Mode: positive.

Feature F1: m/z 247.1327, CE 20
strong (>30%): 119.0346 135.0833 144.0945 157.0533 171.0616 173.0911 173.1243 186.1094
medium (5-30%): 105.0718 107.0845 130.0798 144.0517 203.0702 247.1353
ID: Ion formula probably C15H19O3+. This scan alone may not settle the call. Some main peaks are unassigned, so the spectrum may be mixed. Eluted at 0.3 min.

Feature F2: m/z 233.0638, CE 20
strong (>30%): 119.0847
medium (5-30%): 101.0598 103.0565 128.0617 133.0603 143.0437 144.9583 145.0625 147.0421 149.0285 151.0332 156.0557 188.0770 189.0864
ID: Small ions: 119.0847 C9H11+. Formula: undetermined. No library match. Eluted at 0.3 min.

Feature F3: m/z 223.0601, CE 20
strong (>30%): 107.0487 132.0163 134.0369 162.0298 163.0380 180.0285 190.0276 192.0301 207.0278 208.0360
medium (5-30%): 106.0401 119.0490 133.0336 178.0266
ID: The ion is C11H11O5+. Eluted at 0.3 min.

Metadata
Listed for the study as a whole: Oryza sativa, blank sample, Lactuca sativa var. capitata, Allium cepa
Instrument: Waters Xevo G2 Q-Tof
Run details: tissue: pericarp; organism: Persea americana
Project: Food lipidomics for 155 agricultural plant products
